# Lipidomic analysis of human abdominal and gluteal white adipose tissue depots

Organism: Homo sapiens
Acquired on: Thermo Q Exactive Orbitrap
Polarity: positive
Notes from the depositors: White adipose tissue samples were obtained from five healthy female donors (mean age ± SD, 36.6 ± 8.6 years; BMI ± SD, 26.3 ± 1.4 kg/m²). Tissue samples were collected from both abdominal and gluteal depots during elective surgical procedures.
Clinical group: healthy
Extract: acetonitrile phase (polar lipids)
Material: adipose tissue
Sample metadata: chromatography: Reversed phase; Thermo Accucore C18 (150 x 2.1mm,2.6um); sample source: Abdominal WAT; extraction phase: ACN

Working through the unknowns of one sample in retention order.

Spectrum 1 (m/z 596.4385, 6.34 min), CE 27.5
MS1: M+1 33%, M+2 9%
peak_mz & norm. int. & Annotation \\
57.0708 & 1381 & C4H9+ \\
69.0708 & 878 & C5H9+ \\
71.0864 & 1199 & C5H11+ \\
83.0863 & 1461 & C6H11+ \\
85.1020 & 1260 & C6H13+ \\
87.0447 & 539 & C4H7O2+ \\
87.0811 & 453 & C5H11O+ \\
89.0604 & 10000 & C4H9O2+ \\
93.0707 & 780 & C7H9+ \\
95.0862 & 961 & C7H11+ \\
96.9634 & 1060 &  \\
97.1017 & 480 & C7H13+ \\
107.0709 & 782 & C4H11O3+ \\
107.0861 & 1980 & C8H11+ \\
109.1018 & 830 & C8H13+ \\
121.1017 & 2184 & C9H13+ \\
123.1171 & 359 &  \\
133.0863 & 7949 & C6H13O3+ \\
135.1172 & 8628 & C10H15+ \\
149.1176 & 1440 & C7H17O3+ \\
149.1327 & 1197 & C11H17+ \\
151.0967 & 506 & C6H15O4+ \\
177.1125 & 1967 & C8H17O4+ \\
191.1798 & 1835 & C14H23+ \\
195.1232 & 1135 & C8H19O5+ \\
209.1908 & 437 & C14H25O+ \\
239.1492 & 1142 & C10H23O6+ \\
283.1756 & 668 & C12H27O7+ \\
Annotation?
Best ion formula, uncertain: C30H62NO10+.

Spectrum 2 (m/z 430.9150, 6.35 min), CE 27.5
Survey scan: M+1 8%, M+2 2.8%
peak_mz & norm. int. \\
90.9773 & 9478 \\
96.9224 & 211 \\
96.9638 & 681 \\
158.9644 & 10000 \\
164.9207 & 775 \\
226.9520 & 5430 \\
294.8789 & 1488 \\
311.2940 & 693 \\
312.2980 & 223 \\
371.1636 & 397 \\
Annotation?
Likely salt cluster ion: C6H6O12Na7+.

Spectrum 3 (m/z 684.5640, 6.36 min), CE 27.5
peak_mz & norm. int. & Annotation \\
57.0708 & 2123 & C4H9+ \\
69.0707 & 988 & C5H9+ \\
71.0864 & 3093 & C5H11+ \\
73.0656 & 660 & C4H9O+ \\
83.0863 & 1227 & C6H11+ \\
85.1019 & 2048 & C6H13+ \\
87.0447 & 931 & C4H7O2+ \\
87.0812 & 511 & C5H11O+ \\
89.0604 & 10000 &  \\
93.0705 & 378 &  \\
95.0861 & 382 &  \\
97.1017 & 893 & C7H13+ \\
99.1176 & 413 & C7H15+ \\
107.0709 & 649 & C4H11O3+ \\
107.0861 & 1531 & C8H11+ \\
109.1018 & 526 & C8H13+ \\
111.1175 & 393 &  \\
117.0915 & 389 &  \\
121.1016 & 1593 & C9H13+ \\
121.1227 & 415 &  \\
133.0863 & 9189 &  \\
135.1172 & 6963 & C10H15+ \\
149.1175 & 1982 & C7H17O3+ \\
149.1329 & 744 & C11H17+ \\
177.1126 & 2078 &  \\
191.1797 & 1252 & C14H23+ \\
195.1233 & 467 & C8H19O5+ \\
283.1758 & 432 & C12H27O7+ \\
Best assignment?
Tentatively CCCCCCCCCCCCCCCCCCOCCOCCOCCOCCOCCOCCOCCOCCOCCO or a related isomer (C36H74O10, [M+NH4]+). Likely class: Organooxygen compounds. The spectrum may be mixed.
Ranked candidates for C36H74O10 [M+NH4]+: CCCCCCCCCCCCCCCCCCOCCOCCOCCOCCOCCOCCOCCOCCOCCO, p=35% | CCCCCCCCCCCCCCCCOCC(C)OCC(C)OCCOCCOCCOCCOCCOCCOCCO, p=14% | none of these, p=51%

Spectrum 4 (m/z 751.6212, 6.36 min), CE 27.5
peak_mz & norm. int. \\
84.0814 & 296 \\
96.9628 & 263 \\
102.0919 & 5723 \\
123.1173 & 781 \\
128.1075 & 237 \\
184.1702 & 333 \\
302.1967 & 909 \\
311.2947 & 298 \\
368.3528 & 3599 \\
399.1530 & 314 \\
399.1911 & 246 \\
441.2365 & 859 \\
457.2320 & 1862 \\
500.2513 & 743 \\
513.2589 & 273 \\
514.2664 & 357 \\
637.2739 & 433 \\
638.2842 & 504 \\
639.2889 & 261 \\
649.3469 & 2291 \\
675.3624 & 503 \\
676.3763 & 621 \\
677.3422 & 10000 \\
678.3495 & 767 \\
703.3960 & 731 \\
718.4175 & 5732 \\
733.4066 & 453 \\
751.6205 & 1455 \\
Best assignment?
Low-mass fragments fit 123.1173 C9H15+, 102.0919 C5H12NO+. Formula: undetermined. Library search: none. The spectrum may be mixed.

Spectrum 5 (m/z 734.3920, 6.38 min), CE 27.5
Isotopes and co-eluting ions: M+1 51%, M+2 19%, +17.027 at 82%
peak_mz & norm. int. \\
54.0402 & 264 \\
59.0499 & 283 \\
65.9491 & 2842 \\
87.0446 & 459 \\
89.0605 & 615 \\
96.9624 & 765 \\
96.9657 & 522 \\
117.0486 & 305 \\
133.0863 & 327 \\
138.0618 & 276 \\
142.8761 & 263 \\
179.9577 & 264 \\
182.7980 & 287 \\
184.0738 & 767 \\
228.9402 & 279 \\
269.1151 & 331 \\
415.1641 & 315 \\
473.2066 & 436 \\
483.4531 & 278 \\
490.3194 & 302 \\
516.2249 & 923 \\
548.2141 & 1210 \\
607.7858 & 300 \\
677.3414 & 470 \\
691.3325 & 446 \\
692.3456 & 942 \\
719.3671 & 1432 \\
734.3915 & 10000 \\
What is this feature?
Mass differences fit C3H6 to 692.3456. Low-mass fragments fit 133.0863 C6H13O3+, 87.0446 C4H7O2+. Formula: undetermined. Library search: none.

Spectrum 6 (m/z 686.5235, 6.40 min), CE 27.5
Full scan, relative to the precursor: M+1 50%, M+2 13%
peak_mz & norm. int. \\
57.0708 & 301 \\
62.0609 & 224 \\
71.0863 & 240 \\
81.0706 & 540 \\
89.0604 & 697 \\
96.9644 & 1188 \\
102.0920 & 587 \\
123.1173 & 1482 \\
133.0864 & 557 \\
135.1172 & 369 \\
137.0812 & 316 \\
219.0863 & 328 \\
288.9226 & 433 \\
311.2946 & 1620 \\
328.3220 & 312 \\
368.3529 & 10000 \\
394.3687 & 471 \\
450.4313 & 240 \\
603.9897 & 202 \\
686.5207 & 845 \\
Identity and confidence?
Low-mass fragments fit 133.0864 C6H13O3+, 123.1173 C9H15+, 102.0920 C5H12NO+, 89.0604 C4H9O2+, 81.0706 C6H9+. Formula: undetermined. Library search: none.

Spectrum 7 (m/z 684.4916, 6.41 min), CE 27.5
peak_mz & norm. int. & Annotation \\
57.0708 & 2234 & C4H9+ \\
69.0707 & 1212 & C5H9+ \\
71.0863 & 2257 & C5H11+ \\
73.0656 & 771 & C4H9O+ \\
83.0862 & 1379 & C6H11+ \\
85.1019 & 1565 & C6H13+ \\
87.0448 & 572 & C4H7O2+ \\
87.0811 & 712 & C5H11O+ \\
89.0604 & 10000 & C4H9O2+ \\
93.0705 & 688 & C7H9+ \\
95.0862 & 822 & C7H11+ \\
96.9631 & 549 &  \\
97.1018 & 746 & C7H13+ \\
107.0707 & 991 & C4H11O3+ \\
107.0860 & 1294 & C8H11+ \\
121.1015 & 1530 & C9H13+ \\
121.1227 & 461 &  \\
133.0862 & 7803 & C6H13O3+ \\
135.1171 & 6504 & C10H15+ \\
149.1176 & 1718 & C7H17O3+ \\
149.1328 & 671 & C11H17+ \\
177.1125 & 2231 & C8H17O4+ \\
191.1797 & 1292 & C14H23+ \\
195.1232 & 617 & C8H19O5+ \\
216.9234 & 416 &  \\
226.9519 & 529 &  \\
239.1490 & 464 & C10H23O6+ \\
283.1761 & 525 & C12H27O7+ \\
Which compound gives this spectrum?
Best ion formula, uncertain: C34H70NO12+. The spectrum may be mixed.
Ranked candidates for C34H66O12 [M+NH4]+: CC(C)CC(C)(C#CC(C)(CC(C)C)OCCOCCOCCOCCOCCO)OCCOCCOCCOCCOCCO, p=35% | none of these, p=65%

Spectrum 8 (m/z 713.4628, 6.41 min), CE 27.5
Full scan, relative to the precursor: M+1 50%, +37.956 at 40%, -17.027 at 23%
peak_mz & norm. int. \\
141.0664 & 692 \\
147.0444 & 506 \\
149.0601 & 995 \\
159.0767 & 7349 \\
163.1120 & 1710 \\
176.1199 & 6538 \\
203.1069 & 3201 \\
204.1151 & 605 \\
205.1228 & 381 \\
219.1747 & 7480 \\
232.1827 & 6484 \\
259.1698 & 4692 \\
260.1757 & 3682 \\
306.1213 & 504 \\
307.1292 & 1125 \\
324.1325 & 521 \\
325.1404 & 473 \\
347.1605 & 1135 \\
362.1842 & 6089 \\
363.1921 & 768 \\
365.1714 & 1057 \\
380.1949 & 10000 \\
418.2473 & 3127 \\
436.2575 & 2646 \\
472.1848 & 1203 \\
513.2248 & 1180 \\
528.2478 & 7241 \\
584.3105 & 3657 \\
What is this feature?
Low-mass fragments fit 163.1120 C11H15O+, 159.0767 C6H11N2O3+, 141.0664 C6H9N2O2+. Formula: undetermined. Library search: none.

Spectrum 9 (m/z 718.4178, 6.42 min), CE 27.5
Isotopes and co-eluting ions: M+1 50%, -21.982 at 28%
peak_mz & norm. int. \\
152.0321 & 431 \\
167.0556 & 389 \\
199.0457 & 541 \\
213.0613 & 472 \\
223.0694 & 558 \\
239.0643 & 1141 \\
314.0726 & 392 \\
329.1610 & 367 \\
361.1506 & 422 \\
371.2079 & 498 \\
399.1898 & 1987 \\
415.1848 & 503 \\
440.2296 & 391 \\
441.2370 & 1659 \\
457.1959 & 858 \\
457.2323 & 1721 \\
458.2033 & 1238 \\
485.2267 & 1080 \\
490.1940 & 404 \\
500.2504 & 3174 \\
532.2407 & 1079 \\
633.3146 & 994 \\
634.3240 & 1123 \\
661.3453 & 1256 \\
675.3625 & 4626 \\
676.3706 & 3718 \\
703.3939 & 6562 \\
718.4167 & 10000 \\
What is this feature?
Mass differences fit C3H6 to 676.3706. Ranked ion formulas (unconfirmed): C39H60NO11+ (91% of fragment height). Under C39H60NO11+: assigned ions: 676.3706 C36H54NO11+, 634.3240 C33H48NO11+, 500.2504 C24H38NO10+, 458.2033 C21H32NO10+, 440.2296 C22H34NO8+, 371.2079 C19H31O7+, 361.1506 C16H25O9+, 329.1610 C16H25O7+, 314.0726 C9H16NO11+, 213.0613 C6H13O8+, 199.0457 C5H11O8+, 167.0556 C5H11O6+. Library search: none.

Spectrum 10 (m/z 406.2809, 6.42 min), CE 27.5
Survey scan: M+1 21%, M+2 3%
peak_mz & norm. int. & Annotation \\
57.0707 & 395 &  \\
65.0937 & 250 &  \\
69.9215 & 299 &  \\
82.8696 & 311 &  \\
82.9455 & 350 &  \\
96.9639 & 2634 &  \\
102.0920 & 467 &  \\
106.0027 & 265 &  \\
129.0186 & 5801 & C5H5O4+ \\
151.9935 & 264 &  \\
155.1671 & 269 &  \\
157.0137 & 433 & C6H5O5+ \\
163.0674 & 297 &  \\
164.9207 & 917 &  \\
185.0813 & 10000 & C9H13O4+ \\
211.8855 & 266 &  \\
212.1187 & 883 &  \\
222.8799 & 392 &  \\
234.8109 & 301 &  \\
245.1389 & 1289 & C12H21O5+ loss of C8H19NO2 \\
259.1546 & 698 & C13H23O5+ loss of C7H17NO2 \\
315.1284 & 280 &  \\
Best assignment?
Tentatively CCCCCCOC(=O)C(O)(CC(=O)OCCCC)CC(=O)OCCCC or a related isomer (C20H36O7, [M+NH4]+). Likely class: Carboxylic acids and derivatives.
Ranked candidates for C20H36O7 [M+NH4]+: CCCCCCOC(=O)C(O)(CC(=O)OCCCC)CC(=O)OCCCC, p=41% | CCCCCCOC(=O)CC(O)(CC(=O)OCCCC)C(=O)OCCCC (in silico), p=7% | none of these, p=52%

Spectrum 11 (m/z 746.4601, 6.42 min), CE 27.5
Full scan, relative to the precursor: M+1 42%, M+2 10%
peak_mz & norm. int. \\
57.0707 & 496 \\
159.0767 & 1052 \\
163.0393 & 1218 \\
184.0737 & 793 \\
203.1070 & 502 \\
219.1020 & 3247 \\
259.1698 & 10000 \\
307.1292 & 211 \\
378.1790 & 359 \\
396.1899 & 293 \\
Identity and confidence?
Low-mass fragments fit 159.0767 C6H11N2O3+. Ranked ion formulas (unconfirmed): C40H64N3O10+ (93% of fragment height). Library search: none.

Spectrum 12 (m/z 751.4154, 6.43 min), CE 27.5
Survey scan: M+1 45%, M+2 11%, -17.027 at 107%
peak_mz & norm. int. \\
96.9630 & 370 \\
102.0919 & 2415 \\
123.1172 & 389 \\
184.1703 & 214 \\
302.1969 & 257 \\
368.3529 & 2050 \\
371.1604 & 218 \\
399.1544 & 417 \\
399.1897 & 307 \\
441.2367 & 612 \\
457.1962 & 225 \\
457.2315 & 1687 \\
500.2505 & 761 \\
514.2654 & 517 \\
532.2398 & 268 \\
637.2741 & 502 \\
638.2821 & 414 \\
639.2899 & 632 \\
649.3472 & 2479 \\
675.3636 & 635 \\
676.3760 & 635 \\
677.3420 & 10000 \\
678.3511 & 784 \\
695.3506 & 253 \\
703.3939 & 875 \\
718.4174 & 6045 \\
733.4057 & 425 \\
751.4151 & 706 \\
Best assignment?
Low-mass fragments fit 102.0919 C5H12NO+. Ranked ion formulas (unconfirmed): C35H64N2O13P+ (94% of fragment height); C46H59N2O5S+ (94% of fragment height); C40H60N2NaO10+ (94% of fragment height). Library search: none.

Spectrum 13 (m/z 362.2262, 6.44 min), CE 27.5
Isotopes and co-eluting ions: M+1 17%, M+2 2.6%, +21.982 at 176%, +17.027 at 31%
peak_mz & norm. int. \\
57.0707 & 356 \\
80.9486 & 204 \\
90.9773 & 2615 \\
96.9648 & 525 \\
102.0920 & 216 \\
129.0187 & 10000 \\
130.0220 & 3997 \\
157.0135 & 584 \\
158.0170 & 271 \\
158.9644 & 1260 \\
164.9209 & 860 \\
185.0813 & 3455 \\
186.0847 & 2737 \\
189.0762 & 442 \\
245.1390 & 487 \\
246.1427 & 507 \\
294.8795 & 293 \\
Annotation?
Likely Tributyl citrate, CCCCOC(=O)CC(O)(CC(=O)OCCCC)C(=O)OCCCC (C18H32O7, [M+H]+). Likely class: Carboxylic acids and derivatives. What was isolated is the M+1 isotope of that ion.

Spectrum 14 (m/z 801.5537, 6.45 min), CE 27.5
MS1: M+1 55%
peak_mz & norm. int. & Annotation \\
184.0738 & 911 &  \\
219.1749 & 10000 & C15H23O+ from *Cc1cc(C(C)(C)C)c(O)c(C(C)(C)C)c1 \\
Best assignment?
Likely Irganox 3114, CC(C)(C)c1cc(Cn2c(=O)n(Cc3cc(C(C)(C)C)c(O)c(C(C)(C)C)c3)c(=O)n(Cc3cc(C(C)(C)C)c(O)c(C(C)(C)C)c3)c2=O)cc(C(C)(C)C)c1O (C48H69N3O6, [M+NH4]+). A better scan would help confirm this.
Ranked candidates for C48H69N3O6 [M+NH4]+: Irganox 3114, CC(C)(C)c1cc(Cn2c(=O)n(Cc3cc(C(C)(C)C)c(O)c(C(C)(C)C)c3)c(=O)n(Cc3cc(C(C)(C)C)c(O)c(C(C)(C)C)c3)c2=O)cc(C(C)(C)C)c1O, p=72% | none of these, p=28%

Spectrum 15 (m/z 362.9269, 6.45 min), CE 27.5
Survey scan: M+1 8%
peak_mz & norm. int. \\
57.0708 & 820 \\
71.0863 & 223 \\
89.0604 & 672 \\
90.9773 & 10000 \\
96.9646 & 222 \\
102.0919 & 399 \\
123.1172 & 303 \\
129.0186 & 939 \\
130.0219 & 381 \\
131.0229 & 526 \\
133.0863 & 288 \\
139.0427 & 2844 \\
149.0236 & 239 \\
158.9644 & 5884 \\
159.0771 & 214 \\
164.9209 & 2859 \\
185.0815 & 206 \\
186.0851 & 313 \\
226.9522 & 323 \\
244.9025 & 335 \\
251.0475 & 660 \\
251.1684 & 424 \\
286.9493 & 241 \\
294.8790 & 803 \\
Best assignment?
Likely salt cluster ion: C5H5O10Na6+.

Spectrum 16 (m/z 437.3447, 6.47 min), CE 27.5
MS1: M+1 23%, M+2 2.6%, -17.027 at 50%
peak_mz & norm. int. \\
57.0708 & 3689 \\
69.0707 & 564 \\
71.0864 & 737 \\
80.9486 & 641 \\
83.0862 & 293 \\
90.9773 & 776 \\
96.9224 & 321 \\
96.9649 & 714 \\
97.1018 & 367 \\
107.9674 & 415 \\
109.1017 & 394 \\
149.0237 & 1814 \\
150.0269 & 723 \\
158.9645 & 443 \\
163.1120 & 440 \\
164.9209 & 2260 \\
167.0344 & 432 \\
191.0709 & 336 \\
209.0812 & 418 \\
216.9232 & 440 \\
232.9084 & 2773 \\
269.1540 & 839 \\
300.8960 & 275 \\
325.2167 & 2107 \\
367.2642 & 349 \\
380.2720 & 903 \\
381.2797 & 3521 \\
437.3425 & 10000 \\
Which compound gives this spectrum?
Best ion formula, uncertain: C26H46NO4+. What was isolated is the M+1 isotope of that ion.

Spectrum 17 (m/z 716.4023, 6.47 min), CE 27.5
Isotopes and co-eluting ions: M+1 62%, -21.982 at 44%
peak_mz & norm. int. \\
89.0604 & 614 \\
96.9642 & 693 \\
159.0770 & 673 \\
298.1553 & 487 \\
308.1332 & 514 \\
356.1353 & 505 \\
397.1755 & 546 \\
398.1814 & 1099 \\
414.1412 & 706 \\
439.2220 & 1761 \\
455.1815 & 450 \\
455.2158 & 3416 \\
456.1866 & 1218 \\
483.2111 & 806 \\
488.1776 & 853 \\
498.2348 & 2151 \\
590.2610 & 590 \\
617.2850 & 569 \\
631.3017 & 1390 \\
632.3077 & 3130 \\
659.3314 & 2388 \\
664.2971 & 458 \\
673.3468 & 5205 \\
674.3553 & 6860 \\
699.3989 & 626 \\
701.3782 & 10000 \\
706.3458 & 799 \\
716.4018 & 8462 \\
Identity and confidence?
Mass differences fit C3H6 to 674.3553. Low-mass fragments fit 159.0770 C6H11N2O3+, 89.0604 C4H9O2+. Formula: undetermined. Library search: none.

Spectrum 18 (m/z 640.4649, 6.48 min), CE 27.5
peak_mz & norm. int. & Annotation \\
57.0708 & 2427 & C4H9+ \\
69.0708 & 1064 & C5H9+ \\
71.0864 & 2345 & C5H11+ \\
83.0863 & 1565 & C6H11+ \\
85.1019 & 1777 & C6H13+ \\
89.0604 & 10000 & C4H9O2+ \\
107.0861 & 1504 & C8H11+ \\
121.1016 & 1609 & C9H13+ \\
123.1172 & 1329 & C9H15+ \\
133.0863 & 8521 & C6H13O3+ \\
135.1171 & 7466 & C10H15+ \\
149.0602 & 1038 & C9H9O2+ \\
149.1176 & 1895 & C7H17O3+ \\
159.0768 & 8813 &  \\
163.1120 & 2700 & C11H15O+ \\
176.1200 & 7627 & C12H16O+• \\
177.1124 & 2020 & C8H17O4+ \\
191.1799 & 1552 & C14H23+ \\
203.1070 & 2299 & C13H15O2+ \\
216.1235 & 2396 & C10H18NO4+ \\
219.1749 & 1395 & C15H23O+ \\
232.1827 & 4553 & C16H24O+• \\
259.1698 & 7324 & C17H23O2+ \\
260.1732 & 6562 &  \\
300.8960 & 1530 &  \\
307.1291 & 988 &  \\
362.1847 & 1461 &  \\
380.1949 & 2656 &  \\
Annotation?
Best ion formula, uncertain: C32H66NO11+. The call may need more than this one scan. The spectrum may be mixed.

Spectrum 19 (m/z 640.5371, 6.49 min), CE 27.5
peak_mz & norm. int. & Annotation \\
57.0708 & 2742 & C4H9+ \\
69.0707 & 1228 & C5H9+ \\
71.0864 & 2047 & C5H11+ \\
83.0863 & 1333 & C6H11+ \\
85.1019 & 1808 & C6H13+ \\
89.0604 & 9551 &  \\
107.0861 & 1592 & C8H11+ \\
121.1015 & 1597 & C9H13+ \\
133.0863 & 8438 &  \\
135.1171 & 7056 & C10H15+ \\
149.0601 & 1379 & C9H9O2+ \\
149.1176 & 1674 & C7H17O3+ \\
149.1330 & 1038 & C11H17+ \\
159.0767 & 8926 &  \\
163.1121 & 2446 & C11H15O+ \\
176.1200 & 6719 & C12H16O+• \\
177.1124 & 1682 &  \\
191.1800 & 1674 & C14H23+ \\
203.1070 & 2751 & C13H15O2+ \\
216.1234 & 2330 & C10H18NO4+ \\
219.1748 & 1317 & C15H23O+ \\
232.1827 & 3779 & C16H24O+• \\
259.1699 & 10000 & C17H23O2+ \\
260.1732 & 7856 &  \\
300.8961 & 1244 &  \\
307.1298 & 972 &  \\
362.1847 & 1602 &  \\
380.1947 & 3225 &  \\
Which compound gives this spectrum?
Best ion formula, uncertain: C34H74NO9+. A better scan would help confirm this. The spectrum may be mixed.
